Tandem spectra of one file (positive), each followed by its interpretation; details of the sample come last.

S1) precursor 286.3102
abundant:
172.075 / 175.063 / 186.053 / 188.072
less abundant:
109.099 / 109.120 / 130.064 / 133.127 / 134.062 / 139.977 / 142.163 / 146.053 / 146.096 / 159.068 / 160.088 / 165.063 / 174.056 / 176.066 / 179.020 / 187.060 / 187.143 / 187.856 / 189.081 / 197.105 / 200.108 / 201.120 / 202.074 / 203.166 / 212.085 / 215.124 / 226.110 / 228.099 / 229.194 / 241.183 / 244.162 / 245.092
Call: Unknown. It comes off at 10.4 min.

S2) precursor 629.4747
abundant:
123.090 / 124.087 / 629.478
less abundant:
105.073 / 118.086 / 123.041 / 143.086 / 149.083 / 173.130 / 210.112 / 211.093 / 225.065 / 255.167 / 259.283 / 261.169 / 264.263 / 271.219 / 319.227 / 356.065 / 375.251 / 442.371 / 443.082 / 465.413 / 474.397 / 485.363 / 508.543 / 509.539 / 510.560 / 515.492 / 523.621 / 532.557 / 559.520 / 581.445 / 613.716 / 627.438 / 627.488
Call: Fragments with one fitting formula: 118.086 C5H12NO2+. It comes off at 10.4 min.

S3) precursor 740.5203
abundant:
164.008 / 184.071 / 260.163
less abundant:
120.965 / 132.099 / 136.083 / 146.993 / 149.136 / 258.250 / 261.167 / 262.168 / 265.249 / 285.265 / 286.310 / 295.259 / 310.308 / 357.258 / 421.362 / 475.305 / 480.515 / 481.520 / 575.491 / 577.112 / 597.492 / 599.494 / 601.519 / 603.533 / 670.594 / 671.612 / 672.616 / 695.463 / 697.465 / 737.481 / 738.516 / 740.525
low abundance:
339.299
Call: Tentative composition C39H76NNaO8P+. A better scan would help confirm this. It comes off at 10.5 min.
Fragment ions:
164.008 = C2H8NNaO4P+
265.249 = C16H34NaO+
286.310 = C18H40NO+
295.259 = C17H36NaO2+
310.308 = C20H40NO+
421.362 = C25H50NaO3+
480.515 = C32H66NO+
695.463 = C37H69NaO8P+ (C2H7N lost)
740.525 = precursor

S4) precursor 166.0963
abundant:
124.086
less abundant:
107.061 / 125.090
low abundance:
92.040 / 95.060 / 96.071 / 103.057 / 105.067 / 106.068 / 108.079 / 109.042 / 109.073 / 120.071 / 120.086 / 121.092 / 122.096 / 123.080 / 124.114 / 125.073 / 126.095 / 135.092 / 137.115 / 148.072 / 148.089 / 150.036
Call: Ion C8H12N3O+, likely [M+H]+ of C8H11N3O; structure open. A better scan would help confirm this. It comes off at 10.7 min.
Fragment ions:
108.079 = C7H10N+ (CH2N2O lost)
124.086 = C6H10N3+ (C2H2O lost)

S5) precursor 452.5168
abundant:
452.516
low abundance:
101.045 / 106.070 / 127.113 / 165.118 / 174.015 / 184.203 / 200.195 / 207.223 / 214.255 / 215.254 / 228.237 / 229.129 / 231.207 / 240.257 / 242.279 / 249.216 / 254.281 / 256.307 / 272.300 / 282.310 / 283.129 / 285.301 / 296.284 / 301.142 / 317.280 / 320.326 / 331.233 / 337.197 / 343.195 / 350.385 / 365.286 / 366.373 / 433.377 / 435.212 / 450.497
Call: Tentative composition C31H66N+. It comes off at 10.7 min.

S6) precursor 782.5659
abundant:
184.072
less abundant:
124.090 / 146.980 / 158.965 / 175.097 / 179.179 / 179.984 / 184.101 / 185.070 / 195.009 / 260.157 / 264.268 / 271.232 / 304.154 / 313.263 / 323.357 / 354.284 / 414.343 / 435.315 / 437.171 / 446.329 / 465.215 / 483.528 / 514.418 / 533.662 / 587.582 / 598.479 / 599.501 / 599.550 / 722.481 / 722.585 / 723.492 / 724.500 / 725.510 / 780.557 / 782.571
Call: Likely the lipid PC 36:4 (C44H80NO8P, [M+H]+). It comes off at 10.7 min.
Fragment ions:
175.097 = C8H15O4+
179.179 = C13H23+
184.072 = C5H15NO4P+
264.268 = C18H34N+
304.154 = C17H22NO4+
599.501 = C39H67O4+
599.550 = C37H76O3P+
722.481 = C41H71O8P+•
723.492 = C41H72O8P+ (C3H9N lost)
724.500 = C41H73O8P+•
725.510 = C41H74O8P+ (C3H7N lost)
782.571 = precursor

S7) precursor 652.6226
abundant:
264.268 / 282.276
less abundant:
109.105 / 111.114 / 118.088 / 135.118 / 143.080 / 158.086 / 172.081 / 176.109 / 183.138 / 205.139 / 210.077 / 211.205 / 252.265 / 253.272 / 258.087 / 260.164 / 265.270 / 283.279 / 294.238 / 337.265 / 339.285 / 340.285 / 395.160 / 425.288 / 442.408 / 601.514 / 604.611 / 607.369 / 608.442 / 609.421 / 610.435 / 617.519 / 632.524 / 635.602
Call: Likely the lipid Cer 41:1;O3 (C41H81NO4, [M+H]+). Some main peaks are unassigned, so the spectrum may be mixed. It comes off at 10.8 min.

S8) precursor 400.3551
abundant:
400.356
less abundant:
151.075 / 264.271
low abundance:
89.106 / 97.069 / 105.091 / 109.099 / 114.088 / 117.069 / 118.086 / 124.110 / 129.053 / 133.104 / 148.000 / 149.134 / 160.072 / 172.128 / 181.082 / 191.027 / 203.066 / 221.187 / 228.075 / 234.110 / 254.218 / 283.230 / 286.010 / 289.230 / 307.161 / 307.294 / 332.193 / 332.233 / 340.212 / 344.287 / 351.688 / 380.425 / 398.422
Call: Tentative composition C27H46NO+. A better scan would help confirm this. It comes off at 10.9 min.

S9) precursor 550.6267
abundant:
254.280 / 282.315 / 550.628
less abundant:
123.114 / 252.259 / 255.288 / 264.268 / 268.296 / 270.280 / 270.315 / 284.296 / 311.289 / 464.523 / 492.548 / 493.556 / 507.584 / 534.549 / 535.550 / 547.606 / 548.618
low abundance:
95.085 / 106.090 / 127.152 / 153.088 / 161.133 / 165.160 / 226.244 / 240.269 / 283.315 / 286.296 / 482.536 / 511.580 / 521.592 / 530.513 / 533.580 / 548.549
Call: Tentative composition C38H80N+. It comes off at 11.2 min.

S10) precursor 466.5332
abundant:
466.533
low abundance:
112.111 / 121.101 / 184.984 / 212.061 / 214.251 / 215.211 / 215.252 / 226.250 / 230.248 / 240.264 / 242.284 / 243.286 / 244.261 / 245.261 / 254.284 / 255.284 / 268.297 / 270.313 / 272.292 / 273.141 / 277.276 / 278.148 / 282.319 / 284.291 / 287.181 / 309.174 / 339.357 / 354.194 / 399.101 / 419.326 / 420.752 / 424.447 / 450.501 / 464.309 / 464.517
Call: Tentative composition C32H68N+. A better scan would help confirm this. It comes off at 11.2 min.

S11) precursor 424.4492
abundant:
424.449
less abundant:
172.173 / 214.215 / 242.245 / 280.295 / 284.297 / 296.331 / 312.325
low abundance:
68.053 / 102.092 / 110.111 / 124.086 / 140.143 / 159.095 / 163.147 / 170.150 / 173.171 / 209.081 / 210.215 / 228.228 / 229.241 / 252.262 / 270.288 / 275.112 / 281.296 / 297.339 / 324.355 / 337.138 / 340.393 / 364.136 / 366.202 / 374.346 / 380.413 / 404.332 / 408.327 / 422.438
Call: Tentative composition C28H58NO+. It comes off at 11.2 min.

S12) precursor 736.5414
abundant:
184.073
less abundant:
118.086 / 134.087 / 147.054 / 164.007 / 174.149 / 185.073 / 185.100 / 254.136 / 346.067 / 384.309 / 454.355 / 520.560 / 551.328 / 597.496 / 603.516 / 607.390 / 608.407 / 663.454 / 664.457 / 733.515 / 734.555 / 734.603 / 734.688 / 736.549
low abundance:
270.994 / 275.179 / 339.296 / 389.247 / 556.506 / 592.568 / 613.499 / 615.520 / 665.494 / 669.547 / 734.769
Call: A weak lead: PS O-33:0, C39H78NO9P, [M+H]+. A better scan would help confirm this. It comes off at 11.4 min.
Fragment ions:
118.086 = C5H12NO2+
174.149 = C9H20NO2+
184.073 = C5H15NO4P+
254.136 = C13H20NO4+
275.179 = C21H23+
384.309 = C22H42NO4+
389.247 = C27H33O2+
556.506 = C37H66NO2+
592.568 = C38H74NO3+
597.496 = C36H70O4P+
663.454 = C35H68O9P+ (C4H11N lost)
664.457 = C34H67NO9P+ (C5H12 lost)
736.549 = precursor

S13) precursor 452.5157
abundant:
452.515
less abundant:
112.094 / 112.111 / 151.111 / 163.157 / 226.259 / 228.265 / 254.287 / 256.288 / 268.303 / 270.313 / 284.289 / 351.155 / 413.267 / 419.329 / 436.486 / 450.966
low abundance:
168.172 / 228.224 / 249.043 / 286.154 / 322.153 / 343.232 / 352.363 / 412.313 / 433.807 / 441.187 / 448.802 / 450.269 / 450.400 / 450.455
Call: Tentative composition C31H66N+. Some main peaks are unassigned, so the spectrum may be mixed. It comes off at 11.5 min.

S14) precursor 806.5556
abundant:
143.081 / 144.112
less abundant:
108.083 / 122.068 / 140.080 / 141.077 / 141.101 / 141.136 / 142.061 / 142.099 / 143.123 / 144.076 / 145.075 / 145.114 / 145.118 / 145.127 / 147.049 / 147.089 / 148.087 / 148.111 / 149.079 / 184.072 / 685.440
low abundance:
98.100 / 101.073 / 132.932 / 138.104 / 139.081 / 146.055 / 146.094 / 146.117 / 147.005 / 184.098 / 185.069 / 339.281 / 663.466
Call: Fragments with one fitting formula: 148.111 C10H14N+, 144.112 C6H14N3O+. It comes off at 11.5 min.

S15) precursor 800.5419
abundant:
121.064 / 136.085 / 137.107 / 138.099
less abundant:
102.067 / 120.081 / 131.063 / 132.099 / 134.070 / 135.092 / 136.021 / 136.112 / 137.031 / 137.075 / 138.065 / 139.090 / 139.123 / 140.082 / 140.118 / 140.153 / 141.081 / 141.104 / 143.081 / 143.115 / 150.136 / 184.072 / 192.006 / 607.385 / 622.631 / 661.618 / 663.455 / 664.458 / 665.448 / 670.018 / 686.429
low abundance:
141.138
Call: Fragments with one fitting formula: 141.138 C8H17N2+, 139.123 C8H15N2+, 137.107 C8H13N2+, 136.112 C9H14N+, 120.081 C8H10N+. It comes off at 11.5 min.

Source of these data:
Organism: Homo sapiens
MS platform: maXis
Sample metadata: dose: pH 7; material: cystic fibrosis sputum; treatment: culture in medium at set pH; clinical group: cystic fibrosis
Data set: WinCF pH Experiment Dec 2015
MassIVE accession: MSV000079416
